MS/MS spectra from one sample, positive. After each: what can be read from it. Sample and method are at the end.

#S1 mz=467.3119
(121.097 9);
(123.041 10) "C5H8NaO2+";
(140.069 10);
(149.093 21) "C8H14NaO+";
(155.007 9);
(294.314 10);
(317.243 9) "C19H34NaO2+";
(465.232 11);
(465.298 43);
(467.312 100) "precursor"
Interpretation: Likely formula C28H44O4 ([M+Na]+, ion C28H44NaO4+). Likely class: Prenol lipids. This ion alone may not settle the call. Estimated probability 0.74. tR 433 s.

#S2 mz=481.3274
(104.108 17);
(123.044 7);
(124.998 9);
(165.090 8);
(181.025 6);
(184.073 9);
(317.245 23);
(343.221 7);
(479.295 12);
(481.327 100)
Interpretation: Small ions: 104.108 C5H14NO+. tR 414 s.

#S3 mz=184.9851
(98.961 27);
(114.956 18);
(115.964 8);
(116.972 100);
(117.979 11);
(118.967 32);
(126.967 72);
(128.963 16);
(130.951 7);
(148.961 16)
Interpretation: Reads as inorganic or metal-containing ion. Estimated probability 0.80. tR 740 s.

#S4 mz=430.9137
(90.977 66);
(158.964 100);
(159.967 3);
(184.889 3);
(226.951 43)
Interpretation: Reads as salt cluster ion (C6H6O12Na7+). Estimated probability 0.84. tR 734 s.

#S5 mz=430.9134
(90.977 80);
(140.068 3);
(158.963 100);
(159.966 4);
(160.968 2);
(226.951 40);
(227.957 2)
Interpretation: Reads as inorganic or metal-containing ion. Estimated probability 0.80. tR 736 s.

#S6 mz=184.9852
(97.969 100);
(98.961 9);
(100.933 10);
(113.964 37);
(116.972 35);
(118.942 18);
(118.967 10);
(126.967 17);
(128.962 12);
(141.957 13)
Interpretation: Reads as inorganic or metal-containing ion. Estimated probability 0.80. tR 744 s.

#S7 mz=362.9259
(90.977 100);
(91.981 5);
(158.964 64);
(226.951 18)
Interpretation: Reads as inorganic or metal-containing ion. Estimated probability 0.80. tR 736 s.

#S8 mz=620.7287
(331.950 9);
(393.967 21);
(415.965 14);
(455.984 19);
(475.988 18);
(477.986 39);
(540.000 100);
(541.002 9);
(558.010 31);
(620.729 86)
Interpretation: Reads as inorganic or metal-containing ion. Estimated probability 0.80. tR 510 s.

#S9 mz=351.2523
(107.085 6) "C8H11+";
(123.044 100) "C7H7O2+";
(124.047 8);
(125.096 5) "C8H13O+";
(163.076 7);
(193.084 5);
(333.244 6) "C21H33O3+ (loss of H2O)";
(349.184 15);
(349.233 9);
(351.250 14) "precursor"
Interpretation: Likely formula C21H34O4 ([M+H]+, ion C21H35O4+). This scan alone may not settle the call. Estimated probability 0.72. tR 395 s.

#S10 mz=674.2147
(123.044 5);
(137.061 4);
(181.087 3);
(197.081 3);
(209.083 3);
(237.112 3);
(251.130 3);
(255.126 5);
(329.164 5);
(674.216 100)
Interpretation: Not annotated. tR 716 s.

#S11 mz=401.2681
(123.081 5) "C8H11O+";
(151.075 100) "C9H11O2+";
(152.078 13);
(163.111 3);
(177.090 10) "C11H13O2+";
(177.127 3);
(191.106 44) "C12H15O2+";
(192.111 7);
(205.122 15) "C13H17O2+";
(206.124 4)
Interpretation: [M+H]+ of C25H36O4; best candidate, uncertain: 11'-carboxy-gamma-tocotrienol, CC(=CCCC1(C)CCc2cc(O)c(C)c(C)c2O1)CCC=C(C)CCC(=O)O. Likely class: Prenol lipids. Estimated probability 0.57. tR 425 s.
Structure candidates for C25H36O4 [M+H]+, most likely first: 11'-carboxy-gamma-tocotrienol, CC(=CCCC1(C)CCc2cc(O)c(C)c(C)c2O1)CCC=C(C)CCC(=O)O (0.57); other (0.43)

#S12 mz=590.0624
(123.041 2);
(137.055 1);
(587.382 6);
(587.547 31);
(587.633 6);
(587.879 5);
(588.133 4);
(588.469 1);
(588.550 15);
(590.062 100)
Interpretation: Reads as inorganic or metal-containing ion. Estimated probability 0.80. tR 588 s.

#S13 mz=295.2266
(81.070 33) "C6H9+";
(91.054 48) "C7H7+";
(93.070 35) "C7H9+";
(95.086 73) "C7H11+";
(109.101 50) "C8H13+";
(119.086 49) "C9H11+";
(133.100 34);
(135.116 35) "C10H15+";
(151.111 100) "C10H15O+";
(179.142 67) "C12H19O+"
Interpretation: Likely formula C18H30O3 ([M+H]+, ion C18H31O3+). Estimated probability 0.80. tR 405 s.

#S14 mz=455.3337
(107.084 5);
(109.100 4) "C8H13+";
(115.036 18) "C3H8NaO3+";
(123.040 7);
(165.057 5);
(181.084 5) "C8H14NaO3+";
(195.100 3) "C9H16NaO3+";
(237.104 3);
(453.256 5);
(455.334 100) "precursor"
Interpretation: Best ion formula, uncertain: C24H48NaO6+. Estimated probability 0.70. tR 436 s.

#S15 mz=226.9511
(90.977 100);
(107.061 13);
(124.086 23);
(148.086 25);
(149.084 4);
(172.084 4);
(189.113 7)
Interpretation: Reads as salt cluster ion (C3H3O6Na4+). This scan alone may not settle the call. Estimated probability 0.95. tR 733 s.

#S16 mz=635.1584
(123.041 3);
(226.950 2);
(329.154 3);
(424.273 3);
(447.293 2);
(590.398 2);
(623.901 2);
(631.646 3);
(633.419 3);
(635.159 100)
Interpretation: Best ion formula, uncertain: C27H32NaO16+. tR 592 s.

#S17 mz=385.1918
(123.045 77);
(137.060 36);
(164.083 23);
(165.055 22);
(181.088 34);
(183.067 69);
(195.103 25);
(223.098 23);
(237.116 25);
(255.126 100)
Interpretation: Small ions: 123.045 C7H7O2+. tR 715 s.

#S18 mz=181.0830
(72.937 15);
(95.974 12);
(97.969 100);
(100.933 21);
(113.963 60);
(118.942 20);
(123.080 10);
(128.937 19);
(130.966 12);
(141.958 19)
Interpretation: Reads as inorganic or metal-containing ion. Estimated probability 0.80. tR 748 s.

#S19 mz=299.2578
(81.070 66) "C6H9+";
(93.070 51) "C7H9+";
(95.085 100) "C7H11+";
(107.086 55) "C8H11+";
(109.101 86) "C8H13+";
(119.085 57) "C9H11+";
(121.101 59) "C9H13+";
(133.101 64) "C10H13+";
(147.117 61) "C11H15+";
(161.131 52) "C12H17+"
Interpretation: Tentatively the lipid FA 18:1;O (C18H34O3, [M+H]+). Estimated probability 0.51. tR 404 s.

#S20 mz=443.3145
(149.095 28) "C10H13O+";
(150.098 3);
(151.075 100) "C9H11O2+";
(152.078 9);
(165.090 3);
(177.090 10) "C11H13O2+";
(191.106 35) "C12H15O2+";
(192.109 4);
(205.121 17) "C13H17O2+";
(255.120 3)
Interpretation: [M+H]+ of C28H42O4; a weak lead is CC(=CCCC1(C)CCc2c(C)c(O)cc(C)c2O1)CCC=C(C)CCCC(C)C(=O)O or something close to it. Estimated probability 0.52. tR 466 s.
Structure candidates for C28H42O4 [M+H]+, most likely first: CC(=CCCC1(C)CCc2c(C)c(O)cc(C)c2O1)CCC=C(C)CCCC(C)C(=O)O (0.08); COc1cc(C)c2c(c1)CCC(C)(CCC=C(C)CCC=C(C)CCCC(C)C(=O)O)O2 (0.08); CC(=CCCC1(C)CCc2cc(O)c(C)c(C)c2O1)CCC=C(C)CCCC(C)C(=O)O (in silico) (0.07); COC(=O)C(C)CCCC(C)=CCCC(C)=CCCC1(C)CCc2cc(O)cc(C)c2O1 (0.04); other (0.73)

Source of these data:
Organism: Mus musculus
Acquired on: maXis
Preparation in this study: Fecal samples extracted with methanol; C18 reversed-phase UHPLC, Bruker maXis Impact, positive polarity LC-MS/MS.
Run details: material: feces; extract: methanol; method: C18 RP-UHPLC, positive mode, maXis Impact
Title: SEED Mouse Fecal
Keywords: mouse, fecal, SEED
